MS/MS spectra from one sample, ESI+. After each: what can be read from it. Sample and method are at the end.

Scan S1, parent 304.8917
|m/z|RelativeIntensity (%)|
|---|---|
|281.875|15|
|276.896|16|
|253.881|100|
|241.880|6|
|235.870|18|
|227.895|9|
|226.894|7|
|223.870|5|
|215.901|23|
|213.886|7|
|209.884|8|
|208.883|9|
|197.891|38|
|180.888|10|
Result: Reads as inorganic or metal-containing ion. (p = 0.80). It comes off at 92 s.

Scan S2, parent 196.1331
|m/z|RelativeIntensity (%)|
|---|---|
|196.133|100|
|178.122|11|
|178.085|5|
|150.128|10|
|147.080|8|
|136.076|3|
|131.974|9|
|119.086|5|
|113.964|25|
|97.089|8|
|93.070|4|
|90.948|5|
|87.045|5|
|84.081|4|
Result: Ion formula C11H18NO2+; adduct and structure open. (p = 0.95). It comes off at 92 s.
Assigned peaks: 196.133: precursor; 178.122: C11H16NO+ (loss of H2O); 150.128: C10H16N+ (loss of CH2O2); 147.080: C10H11O+ (loss of CH7NO); 136.076: C8H10NO+ (loss of C3H8O); 119.086: C9H11+ (loss of C2H7NO2); 93.070: C7H9+; 87.045: C4H7O2+; 84.081: C5H10N+

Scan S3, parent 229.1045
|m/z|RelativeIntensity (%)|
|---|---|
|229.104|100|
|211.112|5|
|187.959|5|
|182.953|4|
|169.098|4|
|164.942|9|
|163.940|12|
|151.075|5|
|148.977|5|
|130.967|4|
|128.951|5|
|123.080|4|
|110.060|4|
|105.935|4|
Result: Ion formula probably C9H18NaO5+. This spectrum alone may not be enough to confirm it. It comes off at 93 s.

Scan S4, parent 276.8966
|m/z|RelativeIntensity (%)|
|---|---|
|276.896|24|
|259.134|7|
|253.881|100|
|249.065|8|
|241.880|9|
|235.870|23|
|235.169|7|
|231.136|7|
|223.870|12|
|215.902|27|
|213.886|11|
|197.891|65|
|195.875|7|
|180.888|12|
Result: Reads as inorganic or metal-containing ion. (p = 0.80). It comes off at 93 s.

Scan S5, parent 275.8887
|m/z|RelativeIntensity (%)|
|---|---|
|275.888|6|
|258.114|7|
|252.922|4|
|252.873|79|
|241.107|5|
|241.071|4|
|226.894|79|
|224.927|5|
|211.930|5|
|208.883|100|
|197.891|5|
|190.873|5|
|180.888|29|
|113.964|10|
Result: Reads as inorganic or metal-containing ion. (p = 0.80). It comes off at 93 s.

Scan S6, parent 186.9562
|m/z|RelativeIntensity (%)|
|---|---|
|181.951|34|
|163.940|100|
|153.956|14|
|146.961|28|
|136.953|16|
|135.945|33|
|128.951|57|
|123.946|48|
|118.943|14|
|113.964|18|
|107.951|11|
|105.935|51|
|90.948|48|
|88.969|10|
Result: Reads as inorganic or metal-containing ion. (p = 0.80). It comes off at 94 s.

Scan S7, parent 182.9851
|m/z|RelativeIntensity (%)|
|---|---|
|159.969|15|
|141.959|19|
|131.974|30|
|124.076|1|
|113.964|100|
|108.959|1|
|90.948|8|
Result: Reads as inorganic or metal-containing ion. (p = 0.80). It comes off at 94 s.

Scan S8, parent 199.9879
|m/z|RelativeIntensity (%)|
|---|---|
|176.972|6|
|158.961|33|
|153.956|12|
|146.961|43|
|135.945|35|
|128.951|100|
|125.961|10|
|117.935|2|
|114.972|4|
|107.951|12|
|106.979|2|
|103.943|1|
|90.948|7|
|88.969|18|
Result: Reads as inorganic or metal-containing ion. (p = 0.80). It comes off at 94 s.

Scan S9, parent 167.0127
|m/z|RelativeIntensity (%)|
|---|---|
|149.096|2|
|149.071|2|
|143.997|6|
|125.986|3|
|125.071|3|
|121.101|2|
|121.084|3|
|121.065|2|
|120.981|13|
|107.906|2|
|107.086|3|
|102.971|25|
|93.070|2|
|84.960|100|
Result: Reads as inorganic or metal-containing ion. (p = 0.80). It comes off at 95 s.

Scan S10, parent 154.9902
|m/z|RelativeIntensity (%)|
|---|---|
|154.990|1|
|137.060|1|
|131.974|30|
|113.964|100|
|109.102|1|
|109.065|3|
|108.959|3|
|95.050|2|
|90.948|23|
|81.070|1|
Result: Probably not a sample metabolite as such: iron adduct ion, FeC4H7N2O+. (p = 0.86). It comes off at 95 s.

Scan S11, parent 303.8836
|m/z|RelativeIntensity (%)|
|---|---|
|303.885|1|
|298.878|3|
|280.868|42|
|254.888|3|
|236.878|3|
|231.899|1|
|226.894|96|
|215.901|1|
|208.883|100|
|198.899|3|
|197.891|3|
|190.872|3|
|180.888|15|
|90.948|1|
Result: Reads as inorganic or metal-containing ion. (p = 0.80). It comes off at 95 s.

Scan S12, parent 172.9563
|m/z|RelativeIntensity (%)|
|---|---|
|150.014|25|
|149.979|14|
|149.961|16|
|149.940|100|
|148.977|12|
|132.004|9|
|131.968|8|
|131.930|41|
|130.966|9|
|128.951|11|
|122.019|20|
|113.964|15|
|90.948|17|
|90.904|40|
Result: Probably not a sample metabolite as such: iron adduct ion, FeC4H6N2Cl+. (p = 0.88). It comes off at 96 s.

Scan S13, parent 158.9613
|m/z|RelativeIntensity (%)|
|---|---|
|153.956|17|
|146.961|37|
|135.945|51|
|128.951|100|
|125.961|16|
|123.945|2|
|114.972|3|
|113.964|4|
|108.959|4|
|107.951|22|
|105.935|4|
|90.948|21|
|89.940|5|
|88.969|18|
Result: Reads as inorganic or metal-containing ion. (p = 0.80). It comes off at 96 s.

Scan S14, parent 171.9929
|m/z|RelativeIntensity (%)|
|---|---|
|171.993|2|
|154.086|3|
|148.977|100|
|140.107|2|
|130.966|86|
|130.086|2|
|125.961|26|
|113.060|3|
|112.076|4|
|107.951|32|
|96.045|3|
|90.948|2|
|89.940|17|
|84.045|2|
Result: Reads as inorganic or metal-containing ion. (p = 0.80). It comes off at 97 s.

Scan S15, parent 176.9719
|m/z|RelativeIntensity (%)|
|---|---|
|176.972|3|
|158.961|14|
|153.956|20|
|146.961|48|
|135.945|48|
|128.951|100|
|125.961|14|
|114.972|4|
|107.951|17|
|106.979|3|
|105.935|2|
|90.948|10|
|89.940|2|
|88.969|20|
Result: Reads as inorganic or metal-containing ion. (p = 0.80). It comes off at 97 s.

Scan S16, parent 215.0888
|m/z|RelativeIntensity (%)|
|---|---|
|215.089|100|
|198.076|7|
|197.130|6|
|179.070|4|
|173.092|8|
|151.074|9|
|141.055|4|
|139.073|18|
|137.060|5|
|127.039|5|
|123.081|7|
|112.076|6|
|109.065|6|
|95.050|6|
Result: Neutral losses: CH2O2 + H2O to 151.074. Fragments with one fitting formula: 141.055 C7H9O3+, 112.076 C6H10NO+. No confident formula. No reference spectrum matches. It comes off at 98 s.

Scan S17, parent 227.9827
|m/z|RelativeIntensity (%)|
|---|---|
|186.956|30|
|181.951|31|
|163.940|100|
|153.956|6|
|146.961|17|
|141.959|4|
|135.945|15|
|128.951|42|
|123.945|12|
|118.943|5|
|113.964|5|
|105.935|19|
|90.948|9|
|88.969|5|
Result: Reads as inorganic or metal-containing ion. (p = 0.80). It comes off at 98 s.

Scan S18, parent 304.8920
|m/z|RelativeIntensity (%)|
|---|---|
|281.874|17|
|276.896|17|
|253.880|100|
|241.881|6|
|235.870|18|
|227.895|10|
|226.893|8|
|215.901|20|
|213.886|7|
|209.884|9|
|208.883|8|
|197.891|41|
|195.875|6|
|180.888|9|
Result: Reads as inorganic or metal-containing ion. (p = 0.80). It comes off at 98 s.

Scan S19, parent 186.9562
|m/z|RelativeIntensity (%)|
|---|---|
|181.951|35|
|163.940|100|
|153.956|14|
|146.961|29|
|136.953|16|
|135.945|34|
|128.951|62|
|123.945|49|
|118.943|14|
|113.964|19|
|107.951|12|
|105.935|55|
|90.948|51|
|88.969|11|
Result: Reads as inorganic or metal-containing ion. (p = 0.80). It comes off at 100 s.

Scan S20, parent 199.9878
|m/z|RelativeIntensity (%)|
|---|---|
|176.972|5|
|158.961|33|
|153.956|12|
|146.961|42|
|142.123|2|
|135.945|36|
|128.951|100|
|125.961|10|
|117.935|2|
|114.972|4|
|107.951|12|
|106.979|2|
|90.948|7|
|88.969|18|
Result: Reads as inorganic or metal-containing ion. (p = 0.80). It comes off at 100 s.

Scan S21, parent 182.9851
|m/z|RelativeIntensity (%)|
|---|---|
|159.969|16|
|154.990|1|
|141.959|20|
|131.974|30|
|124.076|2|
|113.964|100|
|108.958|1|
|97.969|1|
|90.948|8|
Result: Reads as inorganic or metal-containing ion. (p = 0.80). It comes off at 100 s.

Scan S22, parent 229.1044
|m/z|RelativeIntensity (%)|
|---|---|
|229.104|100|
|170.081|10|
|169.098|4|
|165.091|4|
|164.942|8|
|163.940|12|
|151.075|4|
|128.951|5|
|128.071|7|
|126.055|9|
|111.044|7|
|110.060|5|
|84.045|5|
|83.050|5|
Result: Ion formula probably C9H18NaO5+. This spectrum alone may not be enough to confirm it. It comes off at 101 s.

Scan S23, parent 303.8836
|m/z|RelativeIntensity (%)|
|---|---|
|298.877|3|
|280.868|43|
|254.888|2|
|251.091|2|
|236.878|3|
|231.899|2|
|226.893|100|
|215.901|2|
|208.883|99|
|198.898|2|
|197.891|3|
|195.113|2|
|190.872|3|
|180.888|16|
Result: Reads as inorganic or metal-containing ion. (p = 0.80). It comes off at 102 s.

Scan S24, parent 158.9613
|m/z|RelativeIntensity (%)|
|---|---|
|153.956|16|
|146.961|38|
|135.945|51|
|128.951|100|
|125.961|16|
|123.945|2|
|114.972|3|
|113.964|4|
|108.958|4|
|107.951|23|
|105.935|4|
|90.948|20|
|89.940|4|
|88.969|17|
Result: Reads as inorganic or metal-containing ion. (p = 0.80). It comes off at 103 s.

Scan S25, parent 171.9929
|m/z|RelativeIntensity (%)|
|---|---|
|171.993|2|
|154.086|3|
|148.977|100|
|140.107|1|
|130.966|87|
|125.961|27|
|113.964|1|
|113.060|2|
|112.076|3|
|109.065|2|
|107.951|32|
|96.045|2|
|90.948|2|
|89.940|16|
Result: Reads as inorganic or metal-containing ion. (p = 0.80). It comes off at 103 s.

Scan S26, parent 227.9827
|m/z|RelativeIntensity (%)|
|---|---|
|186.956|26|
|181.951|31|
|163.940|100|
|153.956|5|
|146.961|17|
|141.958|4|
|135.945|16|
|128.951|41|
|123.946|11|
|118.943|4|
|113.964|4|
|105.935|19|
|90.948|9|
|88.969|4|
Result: Reads as inorganic or metal-containing ion. (p = 0.80). It comes off at 104 s.

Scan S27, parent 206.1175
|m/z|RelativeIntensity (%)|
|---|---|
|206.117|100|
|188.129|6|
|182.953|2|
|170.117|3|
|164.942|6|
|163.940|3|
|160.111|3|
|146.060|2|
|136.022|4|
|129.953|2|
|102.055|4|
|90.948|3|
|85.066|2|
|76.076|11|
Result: Ion formula C12H16NO2+; adduct and structure open. A better scan would help confirm this. It comes off at 105 s.

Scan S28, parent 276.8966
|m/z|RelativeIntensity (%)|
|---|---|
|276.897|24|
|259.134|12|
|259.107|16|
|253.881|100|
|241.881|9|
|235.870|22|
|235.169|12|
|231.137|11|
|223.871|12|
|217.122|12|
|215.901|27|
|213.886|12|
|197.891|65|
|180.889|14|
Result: Reads as inorganic or metal-containing ion. A better scan would help confirm this. (p = 0.78). It comes off at 106 s.

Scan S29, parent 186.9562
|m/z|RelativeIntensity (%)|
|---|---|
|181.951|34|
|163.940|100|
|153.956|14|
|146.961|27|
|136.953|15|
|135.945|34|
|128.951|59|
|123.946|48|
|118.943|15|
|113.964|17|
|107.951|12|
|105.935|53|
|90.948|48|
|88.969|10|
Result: Reads as inorganic or metal-containing ion. (p = 0.80). It comes off at 106 s.

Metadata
Source given for the study: environmental samples
Acquired on: Q Exactive
Preparation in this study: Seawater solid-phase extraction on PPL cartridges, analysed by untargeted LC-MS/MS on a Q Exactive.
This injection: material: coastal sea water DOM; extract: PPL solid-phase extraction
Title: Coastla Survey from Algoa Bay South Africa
